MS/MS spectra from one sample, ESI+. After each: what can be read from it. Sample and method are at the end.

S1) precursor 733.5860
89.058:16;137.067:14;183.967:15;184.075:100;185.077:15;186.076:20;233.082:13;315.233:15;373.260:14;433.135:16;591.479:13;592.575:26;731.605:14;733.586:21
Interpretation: Tentative composition C40H82N2O7P+. This scan alone may not settle the call. RT 447 s.

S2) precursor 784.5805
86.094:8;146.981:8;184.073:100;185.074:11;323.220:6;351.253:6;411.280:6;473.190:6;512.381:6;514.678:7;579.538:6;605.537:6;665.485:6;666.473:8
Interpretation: C44H83NO8P+; most likely C44H82NO8P as [M+H]+. No structure assigned. (p = 0.74). RT 449 s.
Assigned peaks: 323.220: C19H31O4+; 351.253: C21H35O4+; 665.485: C39H70O6P+ (loss of C5H13NO2)

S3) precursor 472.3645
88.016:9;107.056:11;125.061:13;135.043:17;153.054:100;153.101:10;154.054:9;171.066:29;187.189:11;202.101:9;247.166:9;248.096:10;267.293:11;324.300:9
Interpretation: Tentative composition C26H50NO6+. This scan alone may not settle the call. (p = 0.73). RT 580 s.
Assigned peaks: 135.043: C8H7O2+; 153.054: C8H9O3+; 247.166: C16H23O2+

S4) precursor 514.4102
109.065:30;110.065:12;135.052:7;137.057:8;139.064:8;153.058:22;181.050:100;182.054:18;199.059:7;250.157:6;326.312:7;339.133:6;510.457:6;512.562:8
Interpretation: Tentative composition C29H56NO6+. (p = 0.81). RT 628 s.
Assigned peaks: 109.065: C7H9O+; 181.050: C9H9O4+; 199.059: C9H11O5+; 250.157: C18H20N+

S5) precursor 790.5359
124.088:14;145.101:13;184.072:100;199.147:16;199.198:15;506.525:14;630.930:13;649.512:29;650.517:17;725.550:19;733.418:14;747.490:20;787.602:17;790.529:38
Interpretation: Tentative composition C45H77NO8P+. (p = 0.74). RT 721 s.
Assigned peaks: 145.101: C11H13+; 199.147: C15H19+; 506.525: C34H68NO+; 747.490: C43H72O8P+ (loss of C2H5N); 790.529: precursor

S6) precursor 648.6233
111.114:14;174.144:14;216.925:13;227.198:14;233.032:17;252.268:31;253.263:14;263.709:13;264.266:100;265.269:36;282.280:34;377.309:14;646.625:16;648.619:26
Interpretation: Composition C42H82NO3+; not identified further. This scan alone may not settle the call. Much of the strong signal is not assigned to this ion. RT 767 s.

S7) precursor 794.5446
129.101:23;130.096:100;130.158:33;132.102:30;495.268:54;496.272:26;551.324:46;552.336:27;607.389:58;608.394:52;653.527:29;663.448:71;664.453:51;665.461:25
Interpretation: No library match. Formula: undetermined. Precursor loses C2H8NO4P to 653.527. Fragments with one fitting formula: 132.102 C6H14NO2+, 130.158 C8H20N+. RT 778 s.

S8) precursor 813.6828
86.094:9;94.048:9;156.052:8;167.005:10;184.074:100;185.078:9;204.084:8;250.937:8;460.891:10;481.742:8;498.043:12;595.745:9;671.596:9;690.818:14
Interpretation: C47H94N2O6P+; most likely C47H93N2O6P as [M+H]+. No structure assigned. (p = 0.74). RT 805 s.

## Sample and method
Study organism: Homo sapiens
Acquired on: maXis
Preparation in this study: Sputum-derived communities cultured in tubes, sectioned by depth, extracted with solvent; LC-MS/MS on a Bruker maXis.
Material: sputum culture section
Treatment: tobramycin
Study: 3D WinCF Tubes
